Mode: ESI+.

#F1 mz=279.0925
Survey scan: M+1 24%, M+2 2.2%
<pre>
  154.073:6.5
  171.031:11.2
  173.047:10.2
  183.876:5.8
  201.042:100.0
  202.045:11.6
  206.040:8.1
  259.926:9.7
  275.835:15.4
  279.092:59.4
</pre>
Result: The ion is C18H16OP+. Much of the strong signal is not assigned to this ion. Retention time: 895 s. CE 15.

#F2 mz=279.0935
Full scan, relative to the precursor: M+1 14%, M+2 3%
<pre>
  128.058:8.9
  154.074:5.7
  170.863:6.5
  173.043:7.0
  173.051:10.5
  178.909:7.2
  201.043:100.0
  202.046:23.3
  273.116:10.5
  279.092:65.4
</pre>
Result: Tentatively Triphenylphosphine oxide, O=P(c1ccccc1)(c1ccccc1)c1ccccc1 (C18H15OP, [M+H]+). Likely class: Benzene and substituted derivatives. Estimated probability 0.62. Retention time: 897 s. CE 15.
Fragment ions: 279.092 = precursor | 201.043 = C12H10OP+ (C6H6 lost)
Ranked candidates for C18H15OP [M+H]+: Triphenylphosphine oxide, O=P(c1ccccc1)(c1ccccc1)c1ccccc1 0.62 | none of these 0.38

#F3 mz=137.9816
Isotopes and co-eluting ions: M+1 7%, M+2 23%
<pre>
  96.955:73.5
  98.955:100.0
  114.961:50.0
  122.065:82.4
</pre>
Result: Likely inorganic or metal-containing ion. A better scan would help confirm this. Estimated probability 0.78. Retention time: 894 s. CE 15.

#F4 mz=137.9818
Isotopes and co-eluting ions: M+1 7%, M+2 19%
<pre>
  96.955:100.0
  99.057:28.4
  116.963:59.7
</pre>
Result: Likely inorganic or metal-containing ion. Estimated probability 0.80. Retention time: 896 s. CE 15.

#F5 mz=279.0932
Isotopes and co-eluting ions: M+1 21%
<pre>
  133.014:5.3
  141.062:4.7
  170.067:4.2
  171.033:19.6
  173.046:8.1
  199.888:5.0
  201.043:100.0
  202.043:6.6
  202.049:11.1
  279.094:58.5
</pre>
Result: [M+H]+ of C18H15OP, probably Triphenylphosphine oxide, O=P(c1ccccc1)(c1ccccc1)c1ccccc1. Likely class: Benzene and substituted derivatives. Estimated probability 0.71. Retention time: 894 s. CE 15.
Fragment ions: 279.094 = precursor | 201.043 = C12H10OP+ (C6H6 lost)
Ranked candidates for C18H15OP [M+H]+: Triphenylphosphine oxide, O=P(c1ccccc1)(c1ccccc1)c1ccccc1 0.71 | none of these 0.29

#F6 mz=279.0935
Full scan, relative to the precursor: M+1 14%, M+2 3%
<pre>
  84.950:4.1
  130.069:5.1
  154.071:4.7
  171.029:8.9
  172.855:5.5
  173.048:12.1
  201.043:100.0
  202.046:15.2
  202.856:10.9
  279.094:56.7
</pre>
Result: The ion is C18H16OP+. A better scan would help confirm this. Much of the strong signal is not assigned to this ion. Retention time: 898 s. CE 15.

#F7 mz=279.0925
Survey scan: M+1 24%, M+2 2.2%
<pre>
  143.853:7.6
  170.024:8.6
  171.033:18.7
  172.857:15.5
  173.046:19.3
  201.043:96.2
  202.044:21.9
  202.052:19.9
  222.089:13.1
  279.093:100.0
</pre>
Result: Tentatively Triphenylphosphine oxide, O=P(c1ccccc1)(c1ccccc1)c1ccccc1 (C18H15OP, [M+H]+). Estimated probability 0.69. Retention time: 896 s. CE 15.
Fragment ions: 279.093 = precursor | 201.043 = C12H10OP+ (C6H6 lost)
Ranked candidates for C18H15OP [M+H]+: Triphenylphosphine oxide, O=P(c1ccccc1)(c1ccccc1)c1ccccc1 0.69 | none of these 0.31

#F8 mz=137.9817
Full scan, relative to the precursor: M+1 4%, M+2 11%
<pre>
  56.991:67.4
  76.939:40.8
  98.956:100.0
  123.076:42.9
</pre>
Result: Likely inorganic or metal-containing ion. A better scan would help confirm this. Estimated probability 0.78. Retention time: 897 s. CE 15.

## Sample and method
Instrument: Waters SYNAPT G2-S
